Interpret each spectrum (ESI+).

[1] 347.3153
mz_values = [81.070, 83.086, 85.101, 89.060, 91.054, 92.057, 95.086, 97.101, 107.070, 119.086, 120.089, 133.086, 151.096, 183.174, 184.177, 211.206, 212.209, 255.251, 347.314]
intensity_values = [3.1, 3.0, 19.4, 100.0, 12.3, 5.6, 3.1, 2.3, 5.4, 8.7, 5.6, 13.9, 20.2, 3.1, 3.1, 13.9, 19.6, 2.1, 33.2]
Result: [M+H]+ of C20H42O4; a weak lead is 2-[2-(2-tetradecoxyethoxy)ethoxy]ethanol, CCCCCCCCCCCCCCOCCOCCOCCO or something close to it. Class: Organooxygen compounds. Confidence 0.52. Eluted at 5.9 min.
Chance of each structure for C20H42O4 [M+H]+: 2-[2-(2-tetradecoxyethoxy)ethoxy]ethanol, CCCCCCCCCCCCCCOCCOCCOCCO 0.40; none of these 0.60

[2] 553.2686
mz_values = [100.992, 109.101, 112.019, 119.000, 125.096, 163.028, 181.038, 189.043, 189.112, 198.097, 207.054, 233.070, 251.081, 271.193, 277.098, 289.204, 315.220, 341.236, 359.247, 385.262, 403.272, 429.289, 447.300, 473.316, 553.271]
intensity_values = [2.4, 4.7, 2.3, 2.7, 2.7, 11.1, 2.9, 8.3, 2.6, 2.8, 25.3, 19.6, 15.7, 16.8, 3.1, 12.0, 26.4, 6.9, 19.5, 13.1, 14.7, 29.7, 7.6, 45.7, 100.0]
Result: By mass alone: 125.096 C8H13O+, 109.101 C8H13+. Eluted at 6.0 min.

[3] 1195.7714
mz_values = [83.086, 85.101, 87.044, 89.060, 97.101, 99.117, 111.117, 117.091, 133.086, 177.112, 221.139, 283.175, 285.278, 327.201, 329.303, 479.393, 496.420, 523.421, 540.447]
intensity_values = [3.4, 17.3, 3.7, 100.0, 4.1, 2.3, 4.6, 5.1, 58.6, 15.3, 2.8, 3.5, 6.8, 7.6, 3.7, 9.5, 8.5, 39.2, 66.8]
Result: By mass alone: 117.091 C6H13O2+, 89.060 C4H9O2+, 85.101 C6H13+. Commonly read as 89.060 (polyethylene glycol unit), though other structures fit. Eluted at 6.1 min.

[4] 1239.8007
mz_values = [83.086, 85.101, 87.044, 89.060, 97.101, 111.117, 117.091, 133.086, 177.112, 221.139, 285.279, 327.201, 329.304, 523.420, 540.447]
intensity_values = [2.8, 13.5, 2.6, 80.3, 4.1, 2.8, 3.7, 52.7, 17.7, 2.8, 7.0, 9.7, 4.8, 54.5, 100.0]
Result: By mass alone: 89.060 C4H9O2+, 85.101 C6H13+. Commonly read as 89.060 (polyethylene glycol unit), though other structures fit. Eluted at 6.1 min.

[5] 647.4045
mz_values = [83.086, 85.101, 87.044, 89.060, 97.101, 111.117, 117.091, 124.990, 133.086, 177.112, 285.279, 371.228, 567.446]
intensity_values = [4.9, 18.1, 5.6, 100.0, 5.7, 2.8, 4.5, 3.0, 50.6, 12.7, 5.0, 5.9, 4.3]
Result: Tentative composition C30H63O12S+. Another ion of the same compound would help confirm this. Confidence 0.62. Eluted at 6.2 min.

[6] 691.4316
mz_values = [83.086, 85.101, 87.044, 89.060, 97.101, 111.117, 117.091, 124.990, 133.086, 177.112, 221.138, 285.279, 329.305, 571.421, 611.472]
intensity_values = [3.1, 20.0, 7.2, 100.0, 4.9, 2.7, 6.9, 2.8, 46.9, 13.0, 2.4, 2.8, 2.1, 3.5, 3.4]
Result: Tentative composition C32H67O13S+. Another ion of the same compound would help confirm this. Confidence 0.57. Eluted at 6.2 min.

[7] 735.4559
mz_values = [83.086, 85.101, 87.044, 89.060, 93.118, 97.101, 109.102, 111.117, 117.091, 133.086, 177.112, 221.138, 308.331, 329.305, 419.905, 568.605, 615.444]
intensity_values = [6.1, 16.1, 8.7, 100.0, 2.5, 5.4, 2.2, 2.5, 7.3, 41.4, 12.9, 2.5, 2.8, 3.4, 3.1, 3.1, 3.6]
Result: Formula candidates: C36H68N2O11P+, score 0.09. By mass alone: 117.091 C6H13O2+, 97.101 C7H13+, 89.060 C4H9O2+, 87.044 C4H7O2+, 85.101 C6H13+, 83.086 C6H11+. Commonly read as 89.060 (polyethylene glycol unit), though other structures fit. Eluted at 6.3 min.

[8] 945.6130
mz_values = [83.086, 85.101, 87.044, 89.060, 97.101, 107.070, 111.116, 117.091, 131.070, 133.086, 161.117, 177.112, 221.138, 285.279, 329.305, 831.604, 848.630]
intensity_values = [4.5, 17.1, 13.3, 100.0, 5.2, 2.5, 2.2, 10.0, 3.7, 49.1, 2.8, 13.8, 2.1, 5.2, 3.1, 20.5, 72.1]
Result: By mass alone: 117.091 C6H13O2+, 97.101 C7H13+, 89.060 C4H9O2+, 87.044 C4H7O2+, 85.101 C6H13+. Commonly read as 89.060 (polyethylene glycol unit), though other structures fit. Eluted at 6.4 min.

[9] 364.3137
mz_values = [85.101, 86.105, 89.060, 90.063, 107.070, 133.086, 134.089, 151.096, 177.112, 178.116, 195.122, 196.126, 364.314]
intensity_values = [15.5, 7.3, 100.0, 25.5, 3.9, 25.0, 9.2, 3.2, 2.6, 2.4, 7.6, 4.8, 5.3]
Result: [M+H]+ of C20H42O5; a weak lead is 3,6,9,12-Tetraoxatetracosan-1-ol, CCCCCCCCCCCCOCCOCCOCCOCCO or something close to it. Class: Organooxygen compounds. What was isolated is the M+1 isotope of that ion. Confidence 0.55. Eluted at 6.6 min.

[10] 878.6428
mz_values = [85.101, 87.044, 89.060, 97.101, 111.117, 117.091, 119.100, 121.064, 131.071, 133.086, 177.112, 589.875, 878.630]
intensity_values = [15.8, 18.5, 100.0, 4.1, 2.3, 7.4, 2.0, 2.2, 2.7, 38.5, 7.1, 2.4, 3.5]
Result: Tentative composition C43H92NO16+. Confidence 0.62. Eluted at 6.8 min.
Chance of each structure for C43H88O16 [M+NH4]+: CCCCCCCCCCCCCOCCOCCOCCOCCOCCOCCOCCOCCOCCOCCOCCOCCOCCOCCOCCO 0.34; none of these 0.66

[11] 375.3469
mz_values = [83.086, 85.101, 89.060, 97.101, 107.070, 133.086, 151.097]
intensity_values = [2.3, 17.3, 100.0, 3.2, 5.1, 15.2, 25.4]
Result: Peaks explained: 151.097 C6H15O4+, 107.070 C4H11O3+, 85.101 C6H13+. [M+H]+ of C22H46O4; probably 2-[2-(2-hexadecoxyethoxy)ethoxy]ethanol, CCCCCCCCCCCCCCCCOCCOCCOCCO or a near isomer. Class: Organooxygen compounds. Confidence 0.71. Eluted at 6.8 min.
Chance of each structure for C22H46O4 [M+H]+: 2-[2-(2-hexadecoxyethoxy)ethoxy]ethanol, CCCCCCCCCCCCCCCCOCCOCCOCCO 0.71; none of these 0.29

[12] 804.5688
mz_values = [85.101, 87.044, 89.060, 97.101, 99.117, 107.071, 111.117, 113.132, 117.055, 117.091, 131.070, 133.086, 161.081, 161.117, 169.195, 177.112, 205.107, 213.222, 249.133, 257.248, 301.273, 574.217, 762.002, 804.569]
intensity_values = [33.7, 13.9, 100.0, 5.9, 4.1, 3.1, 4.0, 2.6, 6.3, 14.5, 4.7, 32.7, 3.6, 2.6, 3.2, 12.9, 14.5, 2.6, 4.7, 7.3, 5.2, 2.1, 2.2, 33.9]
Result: Tentative composition C39H82NO15+. This scan alone may not settle the call. Confidence 0.72. Eluted at 6.9 min.
Chance of each structure for C39H78O15 [M+NH4]+: CCCCCCCCCCCCCOCCOCCOCCOCCOCCOCCOCCOCCOCCOCCOCCOCCOCC(=O)O 0.28; none of these 0.72

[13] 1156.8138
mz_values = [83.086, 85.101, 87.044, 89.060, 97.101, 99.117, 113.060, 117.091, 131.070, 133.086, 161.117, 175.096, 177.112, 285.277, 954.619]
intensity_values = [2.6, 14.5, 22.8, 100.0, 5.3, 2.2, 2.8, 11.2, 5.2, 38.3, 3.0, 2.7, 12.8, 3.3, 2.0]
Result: By mass alone: 131.070 C6H11O3+, 117.091 C6H13O2+, 97.101 C7H13+, 89.060 C4H9O2+, 87.044 C4H7O2+, 85.101 C6H13+. Commonly read as 89.060 (polyethylene glycol unit), though other structures fit. Eluted at 6.9 min.

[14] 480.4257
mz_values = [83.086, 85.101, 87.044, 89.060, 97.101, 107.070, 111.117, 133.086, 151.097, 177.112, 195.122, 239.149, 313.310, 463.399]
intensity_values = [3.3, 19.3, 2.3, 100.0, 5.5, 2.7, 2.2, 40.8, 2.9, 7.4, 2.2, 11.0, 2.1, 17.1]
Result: [M+NH4]+ of C26H54O6; a weak lead is 2-[2-[2-[2-(2-hexadecoxyethoxy)ethoxy]ethoxy]ethoxy]ethanol, CCCCCCCCCCCCCCCCOCCOCCOCCOCCOCCO or something close to it. Confidence 0.56. Eluted at 7.1 min.
Chance of each structure for C26H54O6 [M+NH4]+: 2-[2-[2-[2-(2-hexadecoxyethoxy)ethoxy]ethoxy]ethoxy]ethanol, CCCCCCCCCCCCCCCCOCCOCCOCCOCCOCCO 0.56; none of these 0.44

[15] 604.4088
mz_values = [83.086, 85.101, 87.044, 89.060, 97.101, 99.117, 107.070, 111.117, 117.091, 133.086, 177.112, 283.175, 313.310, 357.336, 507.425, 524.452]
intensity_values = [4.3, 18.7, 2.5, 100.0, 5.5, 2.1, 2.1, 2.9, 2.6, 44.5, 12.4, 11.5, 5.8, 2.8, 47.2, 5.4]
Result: Fragment formulas: 507.425 C28H59O7+, 89.060 C4H9O2+. [M+NH4]+ of C28H58O10S; a weak lead is CCCCCCCCCCCCCCCCOCCOCCOCCOCCOCCOCCOS(=O)(=O)O or something close to it. Class: Organic sulfuric acids and derivatives. Confidence 0.70. Eluted at 7.4 min.
Chance of each structure for C28H58O10S [M+NH4]+: CCCCCCCCCCCCCCCCOCCOCCOCCOCCOCCOCCOS(=O)(=O)O 0.70; none of these 0.30

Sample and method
Source given for the study: Homo sapiens
MS platform: Q Exactive
Material: surface swab
Setting: house
Extract: ethanol
Title: Homechem LCMS data
Keywords: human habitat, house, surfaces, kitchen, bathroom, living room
